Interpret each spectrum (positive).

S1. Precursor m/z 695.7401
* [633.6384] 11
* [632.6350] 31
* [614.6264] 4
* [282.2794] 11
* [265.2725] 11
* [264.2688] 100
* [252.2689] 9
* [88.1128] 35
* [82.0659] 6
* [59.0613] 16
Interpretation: By mass alone: 88.1128 C5H14N+, 82.0659 C5H8N+, 59.0613 C2H7N2+. Elutes at 707 s.

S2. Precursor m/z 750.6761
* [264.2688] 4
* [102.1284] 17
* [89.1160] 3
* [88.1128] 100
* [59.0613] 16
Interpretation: By mass alone: 102.1284 C6H16N+, 88.1128 C5H14N+, 59.0613 C2H7N2+. Elutes at 708 s.

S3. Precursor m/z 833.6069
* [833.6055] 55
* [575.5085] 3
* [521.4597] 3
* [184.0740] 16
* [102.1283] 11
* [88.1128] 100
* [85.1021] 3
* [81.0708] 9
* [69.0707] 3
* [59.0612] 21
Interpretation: Best ion formula, uncertain: C51H86KO6+. This ion alone may not settle the call. Some main peaks are unassigned, so the spectrum may be mixed. Elutes at 717 s.

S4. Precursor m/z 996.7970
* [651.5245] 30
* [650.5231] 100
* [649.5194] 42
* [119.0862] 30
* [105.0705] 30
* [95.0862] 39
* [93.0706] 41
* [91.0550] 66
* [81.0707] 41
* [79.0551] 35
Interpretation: Ion formula C65H106NO6+; adduct and structure open. Likely class: Glycerolipids. Elutes at 742 s.
Assigned peaks: 649.5194: C43H69O4+; 119.0862: C9H11+; 105.0705: C8H9+; 95.0862: C7H11+; 93.0706: C7H9+; 91.0550: C7H7+; 81.0707: C6H9+; 79.0551: C6H7+

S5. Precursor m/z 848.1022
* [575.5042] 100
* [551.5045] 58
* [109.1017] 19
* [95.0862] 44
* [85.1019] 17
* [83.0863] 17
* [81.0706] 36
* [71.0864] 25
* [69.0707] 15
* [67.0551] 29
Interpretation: By mass alone: 109.1017 C8H13+, 95.0862 C7H11+, 85.1019 C6H13+, 83.0863 C6H11+, 81.0706 C6H9+, 71.0864 C5H11+, 69.0707 C5H9+, 67.0551 C5H7+. Elutes at 782 s.

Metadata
Organism or sample type: Homo sapiens
Preparation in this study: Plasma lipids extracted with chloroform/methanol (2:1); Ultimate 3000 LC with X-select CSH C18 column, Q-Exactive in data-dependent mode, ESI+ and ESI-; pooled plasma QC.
Material: plasma
Extract: chloroform/methanol (2:1)
Dataset: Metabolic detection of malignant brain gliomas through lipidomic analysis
